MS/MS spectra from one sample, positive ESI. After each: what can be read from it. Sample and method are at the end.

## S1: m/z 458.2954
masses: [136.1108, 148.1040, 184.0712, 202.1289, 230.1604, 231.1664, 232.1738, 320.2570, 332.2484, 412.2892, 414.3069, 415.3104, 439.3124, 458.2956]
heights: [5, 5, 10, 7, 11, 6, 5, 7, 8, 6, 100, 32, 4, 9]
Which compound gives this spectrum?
Likely formula C24H41N3O4 ([M+Na]+, ion C24H41N3NaO4+). This ion alone may not settle the call. (p = 0.81). RT = 5.7 min.
Annotated peaks: 136.1108: C9H14N+; 202.1289: C10H17N3Na+; 230.1604: C12H21N3Na+; 231.1664: C11H23N2O3+; 332.2484: C16H34N3O4+; 412.2892: C23H39N3NaO2+ (loss of CH2O2); 414.3069: C23H41N3NaO2+ (loss of CO2); 458.2956: precursor

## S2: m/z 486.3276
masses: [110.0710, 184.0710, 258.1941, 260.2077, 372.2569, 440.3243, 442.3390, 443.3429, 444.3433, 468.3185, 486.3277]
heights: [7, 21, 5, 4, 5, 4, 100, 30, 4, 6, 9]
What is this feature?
Ion formula probably C28H44N3O4+. (p = 0.61). RT = 6.2 min.
Annotated peaks: 110.0710: C5H8N3+; 184.0710: C7H10N3O3+; 258.1941: C16H24N3+; 440.3243: C27H42N3O2+ (loss of CH2O2); 442.3390: C27H44N3O2+ (loss of CO2); 468.3185: C28H42N3O3+ (loss of H2O); 486.3277: precursor

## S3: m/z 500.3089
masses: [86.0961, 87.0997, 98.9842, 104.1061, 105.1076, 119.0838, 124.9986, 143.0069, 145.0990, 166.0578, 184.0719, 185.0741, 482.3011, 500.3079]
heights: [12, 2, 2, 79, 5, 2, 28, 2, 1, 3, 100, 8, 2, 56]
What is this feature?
The ion is C26H47NO6P+. Class: Glycerophospholipids. (p = 0.97). RT = 6.2 min.
Annotated peaks: 86.0961: C5H12N+; 104.1061: C5H14NO+; 124.9986: C2H6O4P+; 184.0719: C5H15NO4P+; 500.3079: precursor

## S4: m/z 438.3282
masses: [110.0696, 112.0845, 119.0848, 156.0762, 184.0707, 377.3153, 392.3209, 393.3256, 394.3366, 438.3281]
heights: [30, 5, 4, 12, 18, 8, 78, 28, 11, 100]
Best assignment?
Ion formula probably C24H44N3O4+. Class: Carboxylic acids and derivatives. (p = 0.65). RT = 6.4 min.
Chance of each structure for C24H43N3O4 [M+H]+: CCCCCCCCCCCCCCCCC(O)C(=O)NC(Cc1cnc[nH]1)C(=O)O (in silico) (0.15); none of these (0.85)
Annotated peaks: 110.0696: C5H8N3+; 112.0845: C5H10N3+; 119.0848: C9H11+; 156.0762: C6H10N3O2+; 184.0707: C7H10N3O3+; 377.3153: C23H41N2O2+ (loss of CH3NO2); 392.3209: C23H42N3O2+ (loss of CH2O2); 394.3366: C23H44N3O2+ (loss of CO2); 438.3281: precursor

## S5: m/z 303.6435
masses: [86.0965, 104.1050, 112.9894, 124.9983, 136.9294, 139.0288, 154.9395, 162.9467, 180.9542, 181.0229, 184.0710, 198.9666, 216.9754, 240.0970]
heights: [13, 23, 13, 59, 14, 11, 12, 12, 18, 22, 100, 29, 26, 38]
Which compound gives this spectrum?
Low-mass fragments fit 86.0965 C5H12N+. RT = 6.7 min

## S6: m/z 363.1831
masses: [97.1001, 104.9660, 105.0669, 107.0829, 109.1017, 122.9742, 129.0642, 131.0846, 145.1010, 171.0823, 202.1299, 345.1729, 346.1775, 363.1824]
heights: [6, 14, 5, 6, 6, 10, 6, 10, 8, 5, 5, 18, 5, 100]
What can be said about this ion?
Losses from the precursor: H2O to 345.1729. Low-mass fragments fit 109.1017 C8H13+, 97.1001 C7H13+. RT = 5.6 min

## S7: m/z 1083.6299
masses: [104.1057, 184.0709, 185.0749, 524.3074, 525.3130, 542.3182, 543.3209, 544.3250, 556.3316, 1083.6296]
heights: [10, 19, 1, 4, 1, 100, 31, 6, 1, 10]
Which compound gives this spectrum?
Ion formula probably C56H97N2O14P2+. Much of the strong signal is not assigned to this ion. RT = 6.6 min

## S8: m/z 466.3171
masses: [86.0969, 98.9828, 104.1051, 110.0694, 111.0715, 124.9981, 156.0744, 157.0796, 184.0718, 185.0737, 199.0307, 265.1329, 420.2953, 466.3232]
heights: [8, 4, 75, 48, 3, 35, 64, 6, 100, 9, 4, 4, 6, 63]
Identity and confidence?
Low-mass fragments fit 104.1051 C5H14NO+, 86.0969 C5H12N+. RT = 6.6 min

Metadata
Source given for the study: food metagenome
Acquired on: maXis
Study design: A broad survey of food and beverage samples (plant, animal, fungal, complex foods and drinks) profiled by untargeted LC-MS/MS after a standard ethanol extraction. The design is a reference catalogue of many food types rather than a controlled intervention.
Sample metadata: method: C18 reverse phase UHPLC, ESI positive, Bruker maXis impact HD; setting: solid material, frozen; extract: ethanol-water (19:1); material: Mackerel_raw
Data set: GFOP - Food - Beverage - Data set 1
Keywords: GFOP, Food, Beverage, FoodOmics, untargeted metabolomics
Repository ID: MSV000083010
